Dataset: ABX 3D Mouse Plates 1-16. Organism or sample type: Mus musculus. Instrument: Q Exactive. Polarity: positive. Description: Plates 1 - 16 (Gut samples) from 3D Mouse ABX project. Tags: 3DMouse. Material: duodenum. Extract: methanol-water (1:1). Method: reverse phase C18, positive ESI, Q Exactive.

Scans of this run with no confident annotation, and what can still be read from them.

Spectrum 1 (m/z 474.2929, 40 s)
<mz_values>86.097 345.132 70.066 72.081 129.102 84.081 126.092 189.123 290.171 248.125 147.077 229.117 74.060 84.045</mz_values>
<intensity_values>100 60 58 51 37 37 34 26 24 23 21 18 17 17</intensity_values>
<ion>"C5H12N+" "" "C4H8N+" "C4H10N+" "" "C5H10N+" "C7H12NO+" "C8H17N2O3+" "C12H24N3O5+" "C9H18N3O5+" "C5H11N2O3+" "C8H15N5O3+•" "C3H8NO+" "C4H6NO+"</ion>
What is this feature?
Ion C21H40N5O7+, likely [M+H]+ of C21H39N5O7; structure open.

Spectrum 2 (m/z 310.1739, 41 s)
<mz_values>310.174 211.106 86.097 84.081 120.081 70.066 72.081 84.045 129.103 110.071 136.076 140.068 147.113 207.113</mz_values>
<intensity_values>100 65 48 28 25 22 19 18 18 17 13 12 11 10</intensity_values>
<ion>"C13H25N3NaO4+ precursor" "C8H16N2NaO3+ (loss of C5H9NO)" "C5H12N+" "C5H10N+" "C8H10N+" "C4H8N+" "C4H10N+" "C4H6NO+" "" "C5H8N3+" "C8H10NO+" "C5H11NNaO2+" "C6H15N2O2+" "C11H15N2O2+"</ion>
Identity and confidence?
Ion C13H25N3NaO4+, likely [M+Na]+ of C13H25N3O4; structure open.

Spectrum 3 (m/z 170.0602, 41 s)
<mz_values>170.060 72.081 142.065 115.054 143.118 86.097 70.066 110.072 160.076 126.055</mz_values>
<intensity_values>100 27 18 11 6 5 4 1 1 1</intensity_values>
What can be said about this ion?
Composition C11H8NO+; not identified further.

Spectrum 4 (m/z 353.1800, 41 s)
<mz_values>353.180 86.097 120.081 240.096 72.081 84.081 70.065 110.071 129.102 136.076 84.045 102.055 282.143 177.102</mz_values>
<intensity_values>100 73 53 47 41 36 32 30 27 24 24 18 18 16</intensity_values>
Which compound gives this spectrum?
By mass alone: 136.076 C8H10NO+, 120.081 C8H10N+, 110.071 C5H8N3+, 102.055 C4H8NO2+, 86.097 C5H12N+, 84.081 C5H10N+, 84.045 C4H6NO+, 72.081 C4H10N+, 70.065 C4H8N+. Often a marker: 136.076 (tyrosine immonium), 120.081 (phenylalanine immonium), 110.071 (histidine immonium); isomers are possible.

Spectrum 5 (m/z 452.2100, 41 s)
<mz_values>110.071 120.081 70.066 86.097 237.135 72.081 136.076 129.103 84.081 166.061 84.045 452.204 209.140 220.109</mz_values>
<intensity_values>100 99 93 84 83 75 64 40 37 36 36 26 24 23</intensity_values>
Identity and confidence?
By mass alone: 136.076 C8H10NO+, 120.081 C8H10N+, 110.071 C5H8N3+, 86.097 C5H12N+, 84.081 C5H10N+, 84.045 C4H6NO+, 72.081 C4H10N+, 70.066 C4H8N+. Often a marker: 136.076 (tyrosine immonium), 120.081 (phenylalanine immonium), 110.071 (histidine immonium); isomers are possible.

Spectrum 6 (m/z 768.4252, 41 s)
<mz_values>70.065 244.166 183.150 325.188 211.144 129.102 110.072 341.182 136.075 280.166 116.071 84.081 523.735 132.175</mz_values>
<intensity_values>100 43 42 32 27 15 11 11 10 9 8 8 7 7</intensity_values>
<ion>"C4H8N+" "C11H22N3O3+" "C10H19N2O+" "" "C11H19N2O2+" "" "C5H8N3+" "" "C8H10NO+" "C14H22N3O3+" "C5H10NO2+" "C5H10N+" "" ""</ion>
Annotation?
Tentatively CC(C)CC(NC(=O)C1CCCN1C(=O)C(C)NC(=O)C(N)CCC(=O)O)C(=O)NC(CC(N)=O)C(=O)N1CCCC1C(=O)NC(CCCCN)C(=O)O or a related isomer (C34H57N9O11, [M+H]+). Class: Polypeptides.
Structure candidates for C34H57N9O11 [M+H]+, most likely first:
CC(C)CC(NC(=O)C1CCCN1C(=O)C(C)NC(=O)C(N)CCC(=O)O)C(=O)NC(CC(N)=O)C(=O)N1CCCC1C(=O)NC(CCCCN)C(=O)O, p=20%
none of these, p=80%

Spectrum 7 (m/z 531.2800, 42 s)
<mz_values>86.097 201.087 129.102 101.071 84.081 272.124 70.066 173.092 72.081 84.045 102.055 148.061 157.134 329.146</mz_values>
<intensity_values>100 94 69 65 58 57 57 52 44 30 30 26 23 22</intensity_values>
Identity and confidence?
By mass alone: 173.092 C7H13N2O3+, 157.134 C8H17N2O+, 148.061 C5H10NO4+, 102.055 C4H8NO2+, 101.071 C4H9N2O+, 86.097 C5H12N+, 84.081 C5H10N+, 84.045 C4H6NO+, 72.081 C4H10N+, 70.066 C4H8N+. Often a marker: 86.097 (leucine or isoleucine immonium), 84.081 (lysine or pipecolate immonium), 84.045 (glutamate or glutamine fragment); isomers are possible.

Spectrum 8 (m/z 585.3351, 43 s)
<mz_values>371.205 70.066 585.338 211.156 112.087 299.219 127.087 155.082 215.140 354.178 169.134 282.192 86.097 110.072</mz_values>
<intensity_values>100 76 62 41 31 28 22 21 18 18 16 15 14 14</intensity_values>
<ion>"C15H27N6O5+" "C4H8N+" "C25H45N8O8+ precursor" "C10H19N4O+" "C5H10N3+" "C13H27N6O2+" "C6H11N2O+" "C7H11N2O2+" "C10H19N2O3+" "C15H24N5O5+" "C9H17N2O+" "" "C5H12N+" "C5H8N3+"</ion>
What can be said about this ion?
Ion C25H45N8O8+, likely [M+H]+ of C25H44N8O8; structure open. Class: Polypeptides.

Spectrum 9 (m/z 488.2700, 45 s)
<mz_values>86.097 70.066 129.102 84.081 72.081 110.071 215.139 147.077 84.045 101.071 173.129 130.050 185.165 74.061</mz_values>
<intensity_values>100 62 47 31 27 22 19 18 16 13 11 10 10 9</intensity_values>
<ion>"C5H12N+" "C4H8N+" "" "C5H10N+" "C4H10N+" "C5H8N3+" "C10H19N2O3+" "C5H11N2O3+" "C4H6NO+" "C4H9N2O+" "C8H17N2O2+" "C5H8NO3+" "C10H21N2O+" "C3H8NO+"</ion>
Identity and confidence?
Best ion formula, uncertain: C21H38N5O8+.

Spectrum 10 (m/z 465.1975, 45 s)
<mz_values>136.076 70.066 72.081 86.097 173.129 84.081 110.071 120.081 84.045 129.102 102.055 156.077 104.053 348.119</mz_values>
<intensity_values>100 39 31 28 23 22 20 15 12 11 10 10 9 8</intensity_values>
<ion>"C8H10NO+" "C4H8N+" "C4H10N+" "C5H12N+" "C8H17N2O2+" "C5H10N+" "C5H8N3+" "C8H10N+" "C4H6NO+" "" "C4H8NO2+" "C6H10N3O2+" "" "C16H18N3O6+"</ion>
Which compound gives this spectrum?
Best ion formula, uncertain: C19H30N4NaO8+. This ion alone may not settle the call.

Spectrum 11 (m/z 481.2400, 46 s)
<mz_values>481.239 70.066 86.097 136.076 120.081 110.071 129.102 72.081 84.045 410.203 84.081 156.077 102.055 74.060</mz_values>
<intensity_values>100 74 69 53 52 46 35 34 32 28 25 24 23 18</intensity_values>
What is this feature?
By mass alone: 156.077 C6H10N3O2+, 136.076 C8H10NO+, 120.081 C8H10N+, 110.071 C5H8N3+, 102.055 C4H8NO2+, 86.097 C5H12N+, 84.081 C5H10N+, 84.045 C4H6NO+, 74.060 C3H8NO+, 72.081 C4H10N+, 70.066 C4H8N+. Often a marker: 136.076 (tyrosine immonium), 120.081 (phenylalanine immonium), 110.071 (histidine immonium); isomers are possible.

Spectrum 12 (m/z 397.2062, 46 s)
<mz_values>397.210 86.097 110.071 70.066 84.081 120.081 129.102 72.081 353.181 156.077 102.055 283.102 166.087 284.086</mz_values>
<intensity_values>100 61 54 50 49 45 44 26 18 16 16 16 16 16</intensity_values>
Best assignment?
By mass alone: 166.087 C9H12NO2+, 156.077 C6H10N3O2+, 120.081 C8H10N+, 110.071 C5H8N3+, 102.055 C4H8NO2+, 86.097 C5H12N+, 84.081 C5H10N+, 72.081 C4H10N+, 70.066 C4H8N+. Often a marker: 120.081 (phenylalanine immonium), 110.071 (histidine immonium), 86.097 (leucine or isoleucine immonium); isomers are possible.

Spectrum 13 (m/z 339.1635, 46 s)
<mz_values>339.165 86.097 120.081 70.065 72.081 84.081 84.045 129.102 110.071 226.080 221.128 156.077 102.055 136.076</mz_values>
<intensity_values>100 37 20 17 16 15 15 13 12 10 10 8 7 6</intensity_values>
<ion>"C13H24N4NaO5+ precursor" "C5H12N+" "C8H10N+" "C4H8N+" "C4H10N+" "C5H10N+" "C4H6NO+" "" "C5H8N3+" "C7H13N3NaO4+" "C12H17N2O2+" "C6H10N3O2+" "C4H8NO2+" "C8H10NO+"</ion>
Best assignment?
Best ion formula, uncertain: C13H24N4NaO5+.

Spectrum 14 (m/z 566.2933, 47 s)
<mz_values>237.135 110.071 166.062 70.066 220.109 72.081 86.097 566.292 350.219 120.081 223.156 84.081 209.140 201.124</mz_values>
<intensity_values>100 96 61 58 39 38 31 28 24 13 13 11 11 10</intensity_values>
<ion>"C11H17N4O2+" "C5H8N3+" "C7H8N3O2+" "C4H8N+" "C11H14N3O2+" "C4H10N+" "C5H12N+" "C25H40N7O8+ precursor" "" "C8H10N+" "C11H19N4O+" "C5H10N+" "C10H17N4O+" "C9H17N2O3+"</ion>
Best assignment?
Best ion formula, uncertain: C25H40N7O8+. A better scan would help confirm this.

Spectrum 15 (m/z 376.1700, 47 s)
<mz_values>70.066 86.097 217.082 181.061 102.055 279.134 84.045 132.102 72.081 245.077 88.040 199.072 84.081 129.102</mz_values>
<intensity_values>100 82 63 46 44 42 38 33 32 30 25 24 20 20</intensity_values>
<ion>"C4H8N+" "C5H12N+" "C8H13N2O5+" "C8H9N2O3+" "C4H8NO2+" "C14H19N2O4+ (loss of CH7NO4)" "C4H6NO+" "C6H14NO2+" "C4H10N+" "C9H13N2O6+" "C3H6NO2+" "C8H11N2O4+" "C5H10N+" ""</ion>
Best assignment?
Ion C15H26N3O8+, likely [M+H]+ of C15H25N3O8; structure open. Class: Polypeptides.
Structure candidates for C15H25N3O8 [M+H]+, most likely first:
Asp-Glu-Ile, CCC(C)C(NC(=O)C(CCC(=O)O)NC(=O)C(N)CC(=O)O)C(=O)O, p=12%
Asp-Glu-Leu, CC(C)CC(NC(=O)C(CCC(=O)O)NC(=O)C(N)CC(=O)O)C(=O)O, p=10%
Glu-Asp-Leu, CC(C)CC(NC(=O)C(CC(=O)O)NC(=O)C(N)CCC(=O)O)C(=O)O, p=3%
none of these, p=75%

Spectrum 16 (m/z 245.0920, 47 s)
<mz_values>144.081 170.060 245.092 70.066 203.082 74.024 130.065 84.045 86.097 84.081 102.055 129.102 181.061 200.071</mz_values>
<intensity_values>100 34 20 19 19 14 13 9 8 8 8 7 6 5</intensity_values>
<ion>"C10H10N+" "C11H8NO+ (loss of C2H5NO2)" "C13H13N2O3+ precursor" "C4H8N+" "C11H11N2O2+ (loss of C2H2O)" "C2H4NO2+" "C9H8N+" "C4H6NO+" "" "" "C4H8NO2+" "" "C8H9N2O3+ (loss of C5H4)" "C12H10NO2+ (loss of CH3NO)"</ion>
Best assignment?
Best ion formula, uncertain: C13H13N2O3+. A better scan would help confirm this.
Structure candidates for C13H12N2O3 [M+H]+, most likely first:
2-[2-(1H-indol-3-yl)-4-oxoazetidin-1-yl]acetic acid, O=C(O)CN1C(=O)CC1c1c[nH]c2ccccc12, p=9%
O=Cn1c2c(c3ccccc31)CC(C(=O)O)NC2, p=6%
none of these, p=85%

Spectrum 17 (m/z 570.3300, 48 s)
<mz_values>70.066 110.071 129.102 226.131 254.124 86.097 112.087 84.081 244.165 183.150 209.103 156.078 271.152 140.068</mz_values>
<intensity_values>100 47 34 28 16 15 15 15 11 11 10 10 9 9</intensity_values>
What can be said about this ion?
Best ion formula, uncertain: C29H48NO10+. The call may need more than this one scan.

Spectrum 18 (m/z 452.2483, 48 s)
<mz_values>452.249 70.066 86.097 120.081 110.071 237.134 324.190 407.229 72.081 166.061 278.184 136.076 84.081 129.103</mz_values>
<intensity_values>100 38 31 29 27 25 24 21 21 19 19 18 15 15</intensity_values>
<ion>"C19H35N5NaO6+ precursor" "C4H8N+" "C5H12N+" "C8H10N+" "C5H8N3+" "" "C14H27N3NaO4+" "C18H32N4NaO5+ (loss of CH3NO)" "C4H10N+" "C7H8N3O2+" "" "C8H10NO+" "C5H10N+" ""</ion>
Identity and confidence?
Ion C19H35N5NaO6+, likely [M+Na]+ of C19H35N5O6; structure open.

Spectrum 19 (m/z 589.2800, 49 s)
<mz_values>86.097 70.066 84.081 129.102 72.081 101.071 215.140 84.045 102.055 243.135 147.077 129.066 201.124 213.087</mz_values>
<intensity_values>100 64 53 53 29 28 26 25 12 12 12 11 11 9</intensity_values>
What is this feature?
By mass alone: 147.077 C5H11N2O3+, 129.066 C5H9N2O2+, 102.055 C4H8NO2+, 101.071 C4H9N2O+, 86.097 C5H12N+, 84.081 C5H10N+, 84.045 C4H6NO+, 72.081 C4H10N+, 70.066 C4H8N+. Often a marker: 86.097 (leucine or isoleucine immonium), 84.081 (lysine or pipecolate immonium), 84.045 (glutamate or glutamine fragment); isomers are possible.

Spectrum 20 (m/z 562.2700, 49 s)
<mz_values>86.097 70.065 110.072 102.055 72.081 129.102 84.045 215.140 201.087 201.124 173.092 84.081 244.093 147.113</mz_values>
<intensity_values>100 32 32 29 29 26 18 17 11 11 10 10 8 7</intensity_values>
<ion>"C5H12N+" "C4H8N+" "C5H8N3+" "C4H8NO2+" "C4H10N+" "" "C4H6NO+" "C10H19N2O3+" "C8H13N2O4+" "C9H17N2O3+" "C7H13N2O3+" "C5H10N+" "C9H14N3O5+" "C6H15N2O2+"</ion>
What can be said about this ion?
Best ion formula, uncertain: C23H40N5O11+. This ion alone may not settle the call.

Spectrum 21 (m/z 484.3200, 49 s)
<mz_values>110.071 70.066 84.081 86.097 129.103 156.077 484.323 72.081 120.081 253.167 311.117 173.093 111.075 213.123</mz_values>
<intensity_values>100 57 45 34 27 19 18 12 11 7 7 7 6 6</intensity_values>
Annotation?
By mass alone: 173.093 C7H13N2O3+, 156.077 C6H10N3O2+, 120.081 C8H10N+, 110.071 C5H8N3+, 86.097 C5H12N+, 84.081 C5H10N+, 72.081 C4H10N+, 70.066 C4H8N+. Often a marker: 110.071 (histidine immonium), 86.097 (leucine or isoleucine immonium), 84.081 (lysine or pipecolate immonium); isomers are possible.

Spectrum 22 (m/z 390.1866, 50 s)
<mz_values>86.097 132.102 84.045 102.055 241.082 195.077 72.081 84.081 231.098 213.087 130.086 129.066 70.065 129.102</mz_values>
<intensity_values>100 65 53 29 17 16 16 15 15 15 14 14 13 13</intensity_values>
<ion>"C5H12N+" "C6H14NO2+" "C4H6NO+" "C4H8NO2+" "C10H13N2O5+" "C9H11N2O3+" "C4H10N+" "C5H10N+" "C9H15N2O5+" "C9H13N2O4+" "C6H12NO2+" "C5H9N2O2+" "C4H8N+" ""</ion>
Identity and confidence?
Tentatively Glu-Glu-Ile, CCC(C)C(NC(=O)C(CCC(=O)O)NC(=O)C(N)CCC(=O)O)C(=O)O or a related isomer (C16H27N3O8, [M+H]+). Class: Polypeptides.
Structure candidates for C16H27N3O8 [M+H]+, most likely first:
Glu-Glu-Ile, CCC(C)C(NC(=O)C(CCC(=O)O)NC(=O)C(N)CCC(=O)O)C(=O)O, p=12%
Glu-Glu-Leu, CC(C)CC(NC(=O)C(CCC(=O)O)NC(=O)C(N)CCC(=O)O)C(=O)O, p=8%
none of these, p=80%

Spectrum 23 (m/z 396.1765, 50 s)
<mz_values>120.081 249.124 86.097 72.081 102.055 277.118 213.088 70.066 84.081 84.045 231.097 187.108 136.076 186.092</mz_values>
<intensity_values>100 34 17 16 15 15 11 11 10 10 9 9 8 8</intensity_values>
<ion>"C8H10N+" "C13H17N2O3+" "C5H12N+" "C4H10N+" "C4H8NO2+" "C14H17N2O4+" "C9H13N2O4+" "C4H8N+" "C5H10N+" "C4H6NO+" "C9H15N2O5+" "C8H15N2O3+" "C8H10NO+" "C12H12NO+"</ion>
Identity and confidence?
Tentatively Phe-Glu-Thr, CC(O)C(NC(=O)C(CCC(=O)O)NC(=O)C(N)Cc1ccccc1)C(=O)O or a related isomer (C18H25N3O7, [M+H]+).
Structure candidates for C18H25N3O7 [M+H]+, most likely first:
Phe-Glu-Thr, CC(O)C(NC(=O)C(CCC(=O)O)NC(=O)C(N)Cc1ccccc1)C(=O)O, p=40%
Glu-Phe-Thr, CC(O)C(NC(=O)C(Cc1ccccc1)NC(=O)C(N)CCC(=O)O)C(=O)O, p=20%
none of these, p=40%

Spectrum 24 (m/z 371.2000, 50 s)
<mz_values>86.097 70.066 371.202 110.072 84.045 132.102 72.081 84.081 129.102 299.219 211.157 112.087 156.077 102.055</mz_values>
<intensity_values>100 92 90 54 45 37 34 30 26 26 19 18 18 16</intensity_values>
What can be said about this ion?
By mass alone: 156.077 C6H10N3O2+, 132.102 C6H14NO2+, 112.087 C5H10N3+, 110.072 C5H8N3+, 102.055 C4H8NO2+, 86.097 C5H12N+, 84.081 C5H10N+, 84.045 C4H6NO+, 72.081 C4H10N+, 70.066 C4H8N+. Often a marker: 110.072 (histidine immonium), 86.097 (leucine or isoleucine immonium), 84.081 (lysine or pipecolate immonium); isomers are possible.

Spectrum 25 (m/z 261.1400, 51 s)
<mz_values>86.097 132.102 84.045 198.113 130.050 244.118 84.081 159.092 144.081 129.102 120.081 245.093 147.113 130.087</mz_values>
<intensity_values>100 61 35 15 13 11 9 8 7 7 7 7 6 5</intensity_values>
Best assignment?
By mass alone: 147.113 C6H15N2O2+, 132.102 C6H14NO2+, 86.097 C5H12N+, 84.081 C5H10N+, 84.045 C4H6NO+. Often a marker: 86.097 (leucine or isoleucine immonium), 84.045 (glutamate or glutamine fragment); isomers are possible.

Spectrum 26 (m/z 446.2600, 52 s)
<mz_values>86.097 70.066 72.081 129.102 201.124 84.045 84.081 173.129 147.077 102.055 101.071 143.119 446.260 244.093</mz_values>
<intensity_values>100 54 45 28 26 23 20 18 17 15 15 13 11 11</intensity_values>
<ion>"C5H12N+" "C4H8N+" "C4H10N+" "" "C9H17N2O3+" "C4H6NO+" "C5H10N+" "C8H17N2O2+" "C5H11N2O3+" "C4H8NO2+" "C4H9N2O+" "C7H15N2O+" "C19H36N5O7+ precursor" "C9H14N3O5+"</ion>
Identity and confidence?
Ion C19H36N5O7+, likely [M+H]+ of C19H35N5O7; structure open. A better scan would help confirm this.
Structure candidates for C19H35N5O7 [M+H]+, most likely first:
CC(C)CC(NC(=O)C(CO)NC(=O)C(CCC(N)=O)NC(=O)C(N)C(C)C)C(=O)O (in silico), p=7%
CCC(C)C(NC(=O)C(CO)NC(=O)C(CCC(N)=O)NC(=O)C(N)C(C)C)C(=O)O (in silico), p=4%
none of these, p=89%

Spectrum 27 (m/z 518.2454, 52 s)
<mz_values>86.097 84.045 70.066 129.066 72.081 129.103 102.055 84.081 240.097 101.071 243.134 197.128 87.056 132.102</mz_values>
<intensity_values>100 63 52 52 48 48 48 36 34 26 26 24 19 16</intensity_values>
<ion>"C5H12N+" "C4H6NO+" "C4H8N+" "C5H9N2O2+" "C4H10N+" "" "C4H8NO2+" "C5H10N+" "C10H14N3O4+" "C4H9N2O+" "C11H19N2O4+" "C10H17N2O2+" "C3H7N2O+" "C6H14NO2+"</ion>
Which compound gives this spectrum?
Ion C21H36N5O10+, likely [M+H]+ of C21H35N5O10; structure open.

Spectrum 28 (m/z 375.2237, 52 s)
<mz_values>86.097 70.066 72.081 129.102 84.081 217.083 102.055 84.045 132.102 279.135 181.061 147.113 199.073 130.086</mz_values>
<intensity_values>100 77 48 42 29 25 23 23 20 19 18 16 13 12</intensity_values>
<ion>"C5H12N+" "C4H8N+" "C4H10N+" "" "C5H10N+" "C8H13N2O5+" "C4H8NO2+" "C4H6NO+" "C6H14NO2+" "C14H19N2O4+ (loss of C2H12N2O2)" "C8H9N2O3+" "C6H15N2O2+" "C8H11N2O4+" "C6H12NO2+"</ion>
Identity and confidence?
Best ion formula, uncertain: C16H31N4O6+.

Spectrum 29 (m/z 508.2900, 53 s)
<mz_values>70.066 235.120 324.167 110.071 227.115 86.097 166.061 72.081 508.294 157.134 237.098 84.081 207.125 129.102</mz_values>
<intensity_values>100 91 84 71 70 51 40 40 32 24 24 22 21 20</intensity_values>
<ion>"C4H8N+" "C11H15N4O2+" "C14H22N5O4+" "C5H8N3+" "C9H15N4O3+" "C5H12N+" "C7H8N3O2+" "C4H10N+" "C23H43KN5O5+ precursor" "C8H17N2O+" "C10H13N4O3+" "C5H10N+" "C10H15N4O+" ""</ion>
What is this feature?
Ion C23H43KN5O5+, likely [M+K]+ of C23H43N5O5; structure open. Class: Polypeptides. This ion alone may not settle the call.
